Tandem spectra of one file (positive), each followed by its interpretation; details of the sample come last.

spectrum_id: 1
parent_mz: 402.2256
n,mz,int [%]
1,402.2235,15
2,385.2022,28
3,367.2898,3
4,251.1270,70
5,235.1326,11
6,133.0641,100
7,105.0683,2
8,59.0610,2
Best ion formula, uncertain: C23H32NO5+. It comes off at 60 s.
Peak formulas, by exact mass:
  402.2235 = precursor
  385.2022 = C23H29O5+ loss of NH3
  251.1270 = C14H19O4+ loss of C9H13NO
  235.1326 = C14H19O3+ loss of C9H13NO2
  133.0641 = C9H9O+

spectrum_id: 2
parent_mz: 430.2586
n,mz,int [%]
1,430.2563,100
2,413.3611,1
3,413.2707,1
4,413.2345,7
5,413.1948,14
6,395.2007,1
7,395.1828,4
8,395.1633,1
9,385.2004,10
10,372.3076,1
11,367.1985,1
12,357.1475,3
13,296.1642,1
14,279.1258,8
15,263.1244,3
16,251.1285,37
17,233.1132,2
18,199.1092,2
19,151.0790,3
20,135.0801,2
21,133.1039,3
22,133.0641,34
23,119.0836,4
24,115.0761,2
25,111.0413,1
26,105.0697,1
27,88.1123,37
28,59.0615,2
Precursor loses C2H7N to 385.2004. By mass alone: 88.1123 C5H14N+. No formula scored well. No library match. It comes off at 61 s.

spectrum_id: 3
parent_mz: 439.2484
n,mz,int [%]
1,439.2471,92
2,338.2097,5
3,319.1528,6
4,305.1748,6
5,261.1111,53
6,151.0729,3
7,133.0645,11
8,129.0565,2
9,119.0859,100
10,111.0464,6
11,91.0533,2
Best ion formula, uncertain: C27H35O5+. It comes off at 61 s.
Peak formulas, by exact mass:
  439.2471 = precursor
  319.1528 = C18H23O5+ loss of C9H12
  305.1748 = C18H25O4+ loss of C9H10O
  261.1111 = C15H17O4+ loss of C12H18O
  133.0645 = C9H9O+
  119.0859 = C9H11+

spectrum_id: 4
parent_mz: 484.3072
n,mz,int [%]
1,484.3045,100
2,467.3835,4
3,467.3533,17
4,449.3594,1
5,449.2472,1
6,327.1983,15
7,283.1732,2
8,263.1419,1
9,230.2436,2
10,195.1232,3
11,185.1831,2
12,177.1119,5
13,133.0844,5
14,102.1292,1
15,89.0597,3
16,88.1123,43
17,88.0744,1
By mass alone: 89.0597 C4H9O2+, 88.1123 C5H14N+. No formula scored well. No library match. It comes off at 61 s.

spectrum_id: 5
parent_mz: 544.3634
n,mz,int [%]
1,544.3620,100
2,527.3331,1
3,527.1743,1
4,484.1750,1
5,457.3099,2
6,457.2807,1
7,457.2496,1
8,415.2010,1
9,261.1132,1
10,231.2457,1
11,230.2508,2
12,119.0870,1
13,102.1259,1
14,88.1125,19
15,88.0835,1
By mass alone: 88.1125 C5H14N+. Tentative formulas, best first: C32H50NO6+ (47% of fragment height). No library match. It comes off at 62 s.

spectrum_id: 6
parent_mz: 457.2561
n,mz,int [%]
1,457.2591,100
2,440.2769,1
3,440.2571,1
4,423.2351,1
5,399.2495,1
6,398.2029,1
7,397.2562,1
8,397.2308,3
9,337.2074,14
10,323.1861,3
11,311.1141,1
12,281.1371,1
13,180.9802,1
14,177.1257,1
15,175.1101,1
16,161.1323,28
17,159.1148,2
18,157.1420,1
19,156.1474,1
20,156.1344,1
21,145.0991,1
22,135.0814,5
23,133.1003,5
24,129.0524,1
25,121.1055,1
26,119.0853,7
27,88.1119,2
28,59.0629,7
By mass alone: 161.1323 C12H17+, 133.1003 C10H13+, 119.0853 C9H11+, 88.1119 C5H14N+. No formula scored well. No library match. It comes off at 63 s.

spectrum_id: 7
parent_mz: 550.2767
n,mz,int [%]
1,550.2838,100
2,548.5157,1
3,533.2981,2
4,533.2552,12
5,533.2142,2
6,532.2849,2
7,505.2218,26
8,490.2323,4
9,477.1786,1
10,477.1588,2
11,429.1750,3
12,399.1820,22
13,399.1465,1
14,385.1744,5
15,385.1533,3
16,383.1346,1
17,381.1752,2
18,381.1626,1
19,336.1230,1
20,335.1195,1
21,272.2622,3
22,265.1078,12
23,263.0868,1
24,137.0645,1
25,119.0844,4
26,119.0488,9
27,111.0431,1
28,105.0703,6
By mass alone: 105.0703 C8H9+. Tentative formulas, best first: C25H45NO10P+ (73% of fragment height). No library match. It comes off at 64 s.

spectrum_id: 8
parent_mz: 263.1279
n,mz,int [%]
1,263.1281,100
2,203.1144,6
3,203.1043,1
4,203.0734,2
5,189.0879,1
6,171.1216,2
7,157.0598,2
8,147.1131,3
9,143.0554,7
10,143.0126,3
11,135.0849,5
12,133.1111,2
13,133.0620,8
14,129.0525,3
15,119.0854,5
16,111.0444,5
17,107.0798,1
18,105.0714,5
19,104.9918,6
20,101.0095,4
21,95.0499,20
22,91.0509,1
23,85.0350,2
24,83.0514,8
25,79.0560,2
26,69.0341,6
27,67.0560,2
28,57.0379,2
Ion formula C15H19O4+; adduct and structure open. A better scan would help confirm this. It comes off at 65 s.

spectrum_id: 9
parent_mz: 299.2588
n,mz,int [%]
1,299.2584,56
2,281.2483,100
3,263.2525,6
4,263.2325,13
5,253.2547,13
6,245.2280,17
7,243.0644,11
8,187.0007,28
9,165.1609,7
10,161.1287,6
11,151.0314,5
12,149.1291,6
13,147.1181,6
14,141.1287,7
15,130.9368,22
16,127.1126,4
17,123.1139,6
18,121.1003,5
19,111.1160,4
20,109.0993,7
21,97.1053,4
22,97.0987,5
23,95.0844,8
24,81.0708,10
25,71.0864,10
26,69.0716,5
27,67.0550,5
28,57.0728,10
Ion formula C18H35O3+; adduct and structure open. A better scan would help confirm this. It comes off at 65 s.

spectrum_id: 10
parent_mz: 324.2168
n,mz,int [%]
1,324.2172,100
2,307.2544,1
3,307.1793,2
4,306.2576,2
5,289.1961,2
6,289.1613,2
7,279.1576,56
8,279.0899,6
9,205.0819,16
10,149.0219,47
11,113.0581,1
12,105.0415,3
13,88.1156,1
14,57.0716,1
Ion formula C18H30NO4+; adduct and structure open. A better scan would help confirm this. It comes off at 65 s.

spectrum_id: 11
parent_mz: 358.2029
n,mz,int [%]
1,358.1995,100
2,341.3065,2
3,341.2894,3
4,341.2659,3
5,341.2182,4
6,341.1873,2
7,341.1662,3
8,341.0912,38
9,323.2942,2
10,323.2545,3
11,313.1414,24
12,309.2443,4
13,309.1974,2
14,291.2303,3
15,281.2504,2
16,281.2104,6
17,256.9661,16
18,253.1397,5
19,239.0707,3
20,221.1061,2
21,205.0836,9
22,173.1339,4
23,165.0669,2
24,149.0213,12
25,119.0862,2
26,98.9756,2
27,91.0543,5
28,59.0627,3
By mass alone: 119.0862 C9H11+, 91.0543 C7H7+. No formula scored well. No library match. It comes off at 65 s.

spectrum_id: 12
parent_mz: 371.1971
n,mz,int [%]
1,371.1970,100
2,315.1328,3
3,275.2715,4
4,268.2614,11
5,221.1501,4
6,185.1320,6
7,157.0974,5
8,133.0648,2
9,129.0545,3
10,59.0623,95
Best ion formula, uncertain: C21H27N2O4+. Another ion of the same compound would help confirm this. It comes off at 66 s.

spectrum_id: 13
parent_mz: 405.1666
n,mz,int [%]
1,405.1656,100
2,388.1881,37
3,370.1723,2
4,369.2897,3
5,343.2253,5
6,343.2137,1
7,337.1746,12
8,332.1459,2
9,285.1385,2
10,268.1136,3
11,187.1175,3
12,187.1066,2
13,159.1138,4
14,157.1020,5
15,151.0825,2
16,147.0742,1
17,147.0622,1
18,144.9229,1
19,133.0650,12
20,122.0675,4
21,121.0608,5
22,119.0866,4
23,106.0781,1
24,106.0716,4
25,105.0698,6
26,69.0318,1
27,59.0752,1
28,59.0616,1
Ion formula C23H26NaO5+; adduct and structure open. Another ion of the same compound would help confirm this. It comes off at 66 s.

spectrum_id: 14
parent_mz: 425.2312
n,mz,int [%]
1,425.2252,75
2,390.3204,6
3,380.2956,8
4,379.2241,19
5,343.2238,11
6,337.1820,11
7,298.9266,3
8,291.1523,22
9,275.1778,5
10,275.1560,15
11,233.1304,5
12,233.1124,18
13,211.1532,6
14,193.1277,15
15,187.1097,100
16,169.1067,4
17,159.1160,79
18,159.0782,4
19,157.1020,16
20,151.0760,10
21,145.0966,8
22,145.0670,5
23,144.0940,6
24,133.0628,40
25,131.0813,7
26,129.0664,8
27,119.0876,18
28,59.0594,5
Precursor loses CH2O2 to 379.2241. By mass alone: 159.1160 C12H15+, 151.0760 C9H11O2+, 145.0966 C6H13N2O2+, 131.0813 C5H11N2O2+. No formula scored well. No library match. It comes off at 66 s.

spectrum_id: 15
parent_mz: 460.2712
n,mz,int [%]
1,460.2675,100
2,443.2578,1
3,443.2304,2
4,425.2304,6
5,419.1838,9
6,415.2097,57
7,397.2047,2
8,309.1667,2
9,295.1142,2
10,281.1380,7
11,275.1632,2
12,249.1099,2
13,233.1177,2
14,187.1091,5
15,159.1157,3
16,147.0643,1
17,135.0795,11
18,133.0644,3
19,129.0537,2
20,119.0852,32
Best ion formula, uncertain: C26H38NO6+. It comes off at 66 s.
Peak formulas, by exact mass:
  460.2675 = precursor
  425.2304 = C26H33O5+ loss of H2O + NH3
  415.2097 = C24H31O6+ loss of C2H7N
  281.1380 = C15H21O5+ loss of C11H17NO
  275.1632 = C17H23O3+ loss of C9H15NO3
  159.1157 = C12H15+
  135.0795 = C9H11O+
  133.0644 = C9H9O+
  119.0852 = C9H11+

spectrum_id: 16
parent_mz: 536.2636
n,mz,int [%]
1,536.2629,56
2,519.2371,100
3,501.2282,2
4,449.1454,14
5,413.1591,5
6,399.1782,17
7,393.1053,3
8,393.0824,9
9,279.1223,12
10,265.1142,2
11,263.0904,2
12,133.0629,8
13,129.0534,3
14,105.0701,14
Precursor loses NH3 to 519.2371. By mass alone: 105.0701 C8H9+. Tentative formulas, best first: C23H42N3O9S+ (92% of fragment height). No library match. It comes off at 69 s.

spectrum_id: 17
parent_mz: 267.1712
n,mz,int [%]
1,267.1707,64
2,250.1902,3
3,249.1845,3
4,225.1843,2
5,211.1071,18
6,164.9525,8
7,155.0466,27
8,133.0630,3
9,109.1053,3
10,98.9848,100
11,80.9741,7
Tentatively Tributyl phosphate, CCCCOP(=O)(OCCCC)OCCCC (C12H27O4P, [M+H]+). Likely class: Organic phosphoric acids and derivatives. A better scan would help confirm this. It comes off at 70 s.
Peak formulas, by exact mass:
  267.1707 = precursor
  155.0466 = C4H12O4P+ loss of C8H16
  98.9848 = H4O4P+ loss of C12H24
  80.9741 = H2O3P+ loss of C12H26O
Structure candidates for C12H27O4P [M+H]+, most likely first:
  Tributyl phosphate, CCCCOP(=O)(OCCCC)OCCCC: 0.63
  Triisobutyl phosphate, CC(C)COP(=O)(OCC(C)C)OCC(C)C: 0.05
  other: 0.32

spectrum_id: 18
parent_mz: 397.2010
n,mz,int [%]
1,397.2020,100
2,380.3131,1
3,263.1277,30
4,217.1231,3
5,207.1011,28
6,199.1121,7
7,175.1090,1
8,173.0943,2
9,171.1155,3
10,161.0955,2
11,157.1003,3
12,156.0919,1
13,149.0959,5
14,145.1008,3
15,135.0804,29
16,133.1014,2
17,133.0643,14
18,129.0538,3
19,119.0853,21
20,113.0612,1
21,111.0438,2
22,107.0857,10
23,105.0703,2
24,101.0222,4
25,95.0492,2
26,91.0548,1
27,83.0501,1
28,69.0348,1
Best ion formula, uncertain: C24H29O5+. It comes off at 70 s.
Peak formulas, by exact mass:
  397.2020 = precursor
  263.1277 = C15H19O4+ loss of C9H10O
  217.1231 = C14H17O2+ loss of C10H12O3
  207.1011 = C12H15O3+ loss of C12H14O2
  199.1121 = C14H15O+ loss of C10H14O4
  171.1155 = C13H15+
  161.0955 = C11H13O+
  157.1003 = C12H13+
  149.0959 = C10H13O+
  145.1008 = C11H13+
  135.0804 = C9H11O+
  133.1014 = C10H13+
  133.0643 = C9H9O+
  129.0538 = C6H9O3+
  119.0853 = C9H11+
  111.0438 = C6H7O2+
  107.0857 = C8H11+
  105.0703 = C8H9+
  101.0222 = C4H5O3+
  95.0492 = C6H7O+
Structure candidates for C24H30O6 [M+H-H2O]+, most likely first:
  Dimethyldibenzylidene sorbitol, Cc1ccc(C2OC3COC(c4ccc(C)c(C)c4)OC3C(C(O)CO)O2)cc1C: 0.10
  Cc1cc(C)cc(C2OC3COC(c4cc(C)cc(C)c4)OC3C(C(O)CO)O2)c1: 0.03
  other: 0.87

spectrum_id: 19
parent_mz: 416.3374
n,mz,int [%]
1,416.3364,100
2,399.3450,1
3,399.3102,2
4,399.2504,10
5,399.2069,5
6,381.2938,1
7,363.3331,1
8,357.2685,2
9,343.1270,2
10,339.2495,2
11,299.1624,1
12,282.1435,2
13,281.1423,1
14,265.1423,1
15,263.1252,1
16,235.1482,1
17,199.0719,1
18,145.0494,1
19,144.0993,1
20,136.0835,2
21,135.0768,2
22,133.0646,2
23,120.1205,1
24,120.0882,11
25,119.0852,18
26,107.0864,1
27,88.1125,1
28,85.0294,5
Ion formula C23H46NO5+; adduct and structure open. It comes off at 71 s.

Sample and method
Run type: pooled QC
Study: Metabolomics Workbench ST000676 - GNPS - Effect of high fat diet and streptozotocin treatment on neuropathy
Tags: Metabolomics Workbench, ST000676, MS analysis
